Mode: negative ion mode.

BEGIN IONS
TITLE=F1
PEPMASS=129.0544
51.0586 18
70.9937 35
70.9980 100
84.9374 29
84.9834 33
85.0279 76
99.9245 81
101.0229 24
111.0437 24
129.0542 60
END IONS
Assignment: Unknown. The spectrum may be mixed. tR 8.2 min. CE 21.5.

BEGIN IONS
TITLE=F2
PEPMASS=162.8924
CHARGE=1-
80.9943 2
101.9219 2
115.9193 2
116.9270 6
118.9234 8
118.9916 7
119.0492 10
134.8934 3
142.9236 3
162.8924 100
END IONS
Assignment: Reads as inorganic or metal-containing ion. The spectrum may be mixed. tR 8.2 min. CE 21.5.

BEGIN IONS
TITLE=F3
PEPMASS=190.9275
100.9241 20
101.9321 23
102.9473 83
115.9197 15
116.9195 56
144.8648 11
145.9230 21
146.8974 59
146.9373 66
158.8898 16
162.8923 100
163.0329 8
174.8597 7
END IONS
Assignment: Reads as inorganic or metal-containing ion. The spectrum may be mixed. tR 8.2 min. CE 21.5.

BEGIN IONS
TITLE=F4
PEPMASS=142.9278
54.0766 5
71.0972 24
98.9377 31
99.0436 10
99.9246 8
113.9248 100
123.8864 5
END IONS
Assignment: Reads as inorganic or metal-containing ion. tR 8.2 min. CE 21.5.

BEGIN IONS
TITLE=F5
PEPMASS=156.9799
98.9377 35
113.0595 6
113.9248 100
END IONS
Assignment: Reads as inorganic or metal-containing ion. tR 8.2 min. CE 21.5.

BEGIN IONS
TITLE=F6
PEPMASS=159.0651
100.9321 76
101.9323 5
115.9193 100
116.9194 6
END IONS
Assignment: Reads as inorganic or metal-containing ion. The spectrum may be mixed. tR 8.2 min. CE 21.5.

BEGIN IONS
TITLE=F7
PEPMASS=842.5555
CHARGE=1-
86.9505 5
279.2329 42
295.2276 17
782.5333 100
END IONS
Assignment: Likely formula C44H80NO9P ([M+HCOO]-, ion C45H81NO11P-). Class: Glycerophospholipids. tR 8.2 min. CE 21.5.
Peak assignments: m/z 782.5333 C43H77NO9P- | m/z 295.2276 C18H31O3- | m/z 279.2329 C18H31O2-

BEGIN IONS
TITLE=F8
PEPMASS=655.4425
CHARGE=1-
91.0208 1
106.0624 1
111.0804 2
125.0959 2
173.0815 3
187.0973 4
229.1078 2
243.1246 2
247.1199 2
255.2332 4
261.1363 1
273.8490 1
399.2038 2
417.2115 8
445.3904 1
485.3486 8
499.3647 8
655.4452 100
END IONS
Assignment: Ion formula probably C36H63O10-. tR 8.2 min. CE 21.5.
Peak assignments: m/z 655.4452 C36H63O10- precursor | m/z 499.3647 C28H51O7- | m/z 485.3486 C27H49O7- | m/z 445.3904 C26H53O5- | m/z 417.2115 C20H33O9- | m/z 255.2332 C16H31O2- | m/z 243.1246 C12H19O5- | m/z 229.1078 C11H17O5- | m/z 187.0973 C9H15O4- | m/z 173.0815 C8H13O4-

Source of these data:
Species: Solanum lycopersicum
Mass spectrometer: Thermo Q Exactive Plus Orbitrap
Preparation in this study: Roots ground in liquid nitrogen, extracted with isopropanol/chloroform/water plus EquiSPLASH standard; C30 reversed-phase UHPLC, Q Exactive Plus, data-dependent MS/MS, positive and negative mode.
Material: roots
Strain: Moneymaker
Method: C30 reversed phase, negative mode
Treatment: hypoxia (48 h waterlogging)
Extract: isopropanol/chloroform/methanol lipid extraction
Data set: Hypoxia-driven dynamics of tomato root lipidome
